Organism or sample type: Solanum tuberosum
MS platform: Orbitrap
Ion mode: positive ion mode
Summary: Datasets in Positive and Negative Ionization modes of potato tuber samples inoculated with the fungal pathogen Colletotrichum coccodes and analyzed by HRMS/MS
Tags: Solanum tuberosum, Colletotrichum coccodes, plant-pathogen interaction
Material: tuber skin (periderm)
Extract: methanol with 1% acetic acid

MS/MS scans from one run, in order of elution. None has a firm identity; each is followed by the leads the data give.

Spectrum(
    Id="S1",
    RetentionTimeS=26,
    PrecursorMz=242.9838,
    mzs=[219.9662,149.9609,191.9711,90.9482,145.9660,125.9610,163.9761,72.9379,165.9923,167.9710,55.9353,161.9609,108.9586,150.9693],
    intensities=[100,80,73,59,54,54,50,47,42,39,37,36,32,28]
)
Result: Likely inorganic or metal-containing ion.

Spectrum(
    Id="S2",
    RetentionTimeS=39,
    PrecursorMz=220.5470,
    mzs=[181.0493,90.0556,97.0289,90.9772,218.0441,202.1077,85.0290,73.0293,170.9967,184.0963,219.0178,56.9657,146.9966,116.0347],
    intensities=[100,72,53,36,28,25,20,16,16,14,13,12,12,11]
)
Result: No annotation.

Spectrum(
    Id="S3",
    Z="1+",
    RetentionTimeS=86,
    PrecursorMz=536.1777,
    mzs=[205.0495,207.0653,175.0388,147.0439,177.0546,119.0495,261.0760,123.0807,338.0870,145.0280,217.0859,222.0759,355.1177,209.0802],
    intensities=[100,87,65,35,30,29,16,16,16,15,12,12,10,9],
    ion=["C11H9O4+","C11H11O4+","C10H7O3+","C9H7O2+","C10H9O3+","C8H7O+","C14H13O5+","C8H11O+","C15H16NO8+","C9H5O2+","C13H13O3+","C11H12NO4+","C20H19O6+",""]
)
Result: Best ion formula, uncertain: C25H30NO12+.

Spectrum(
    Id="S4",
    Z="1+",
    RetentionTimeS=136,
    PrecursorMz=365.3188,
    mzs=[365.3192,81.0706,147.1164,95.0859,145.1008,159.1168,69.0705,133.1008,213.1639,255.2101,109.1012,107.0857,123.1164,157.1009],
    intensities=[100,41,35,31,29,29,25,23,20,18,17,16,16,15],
    ion=["C27H41+ precursor","C6H9+","C11H15+","C7H11+","C11H13+","C12H15+","C5H9+","C10H13+","C16H21+","","C8H13+","C8H11+","C9H15+","C12H13+"]
)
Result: Best ion formula, uncertain: C27H41+. This ion alone may not settle the call.

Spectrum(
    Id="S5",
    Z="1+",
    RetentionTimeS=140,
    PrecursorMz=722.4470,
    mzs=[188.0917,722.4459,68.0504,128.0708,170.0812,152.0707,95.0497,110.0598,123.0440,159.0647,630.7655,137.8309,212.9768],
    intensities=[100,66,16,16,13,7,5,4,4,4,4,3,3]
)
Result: Tentative formulas, best first: C39H64NO11+, score 0.59. If C39H64NO11+: peaks explained: 188.0917 C8H14NO4+, 170.0812 C8H12NO3+, 159.0647 C7H11O4+, 152.0707 C8H10NO2+, 128.0708 C6H10NO2+, 123.0440 C7H7O2+, 110.0598 C6H8NO+, 95.0497 C6H7O+, 68.0504 C4H6N+.

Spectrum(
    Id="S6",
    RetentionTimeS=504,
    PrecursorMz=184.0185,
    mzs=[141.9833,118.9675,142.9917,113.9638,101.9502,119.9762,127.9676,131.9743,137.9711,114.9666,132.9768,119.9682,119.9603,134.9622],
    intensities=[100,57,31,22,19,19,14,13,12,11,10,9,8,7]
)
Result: Likely inorganic or metal-containing ion.
